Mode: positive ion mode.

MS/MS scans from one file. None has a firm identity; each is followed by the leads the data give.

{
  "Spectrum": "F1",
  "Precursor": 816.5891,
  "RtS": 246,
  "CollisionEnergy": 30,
  "peaks": [[86.096, 20, "C5H12N+"], [125.000, 13, "C2H6O4P+"], [184.073, 95, "C5H15NO4P+"], [229.120, 10], [229.125, 21], [229.134, 21], [229.137, 16], [229.141, 5], [675.534, 7], [816.589, 100, "precursor"]]
}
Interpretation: Best ion formula, uncertain: C48H83NO7P+. Likely class: Glycerophospholipids.

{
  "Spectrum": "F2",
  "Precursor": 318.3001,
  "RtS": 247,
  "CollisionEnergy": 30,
  "peaks": [[57.070, 8, "C4H9+"], [226.253, 34, "C15H32N+ (C3H8O3 lost)"], [229.130, 11], [256.263, 5, "C16H34NO+ (C2H6O2 lost)"], [318.300, 100, "precursor"]]
}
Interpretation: C18H40NO3+; most likely C18H39NO3 as [M+H]+. No structure assigned.
Possible structures for C18H36O3 [M+NH4]+ (probability): 2-hydroxyoctadecanoate, CCCCCCCCCCCCCCCCC(O)C(=O)O (11%); other (89%)

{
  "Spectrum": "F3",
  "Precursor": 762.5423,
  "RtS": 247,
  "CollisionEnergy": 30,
  "peaks": [[81.070, 11, "C6H9+"], [91.054, 13, "C7H7+"], [93.070, 12, "C7H9+"], [95.085, 10, "C7H11+"], [105.070, 17, "C8H9+"], [119.086, 8, "C9H11+"], [133.101, 7, "C10H13+"], [135.080, 7, "C9H11O+"], [145.102, 6, "C11H13+"], [175.148, 8, "C13H19+"], [229.119, 26], [229.124, 66], [229.130, 100], [229.135, 79], [229.140, 24], [280.300, 8, "C19H38N+"], [283.206, 8, "C20H27O+"], [326.248, 18, "C22H32NO+"], [378.276, 37, "C19H41NO4P+"], [385.273, 49, "C25H37O3+"], [621.525, 11, "C42H69O3+"], [762.544, 83, "precursor"]]
}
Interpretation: Best ion formula, uncertain: C44H77NO7P+.
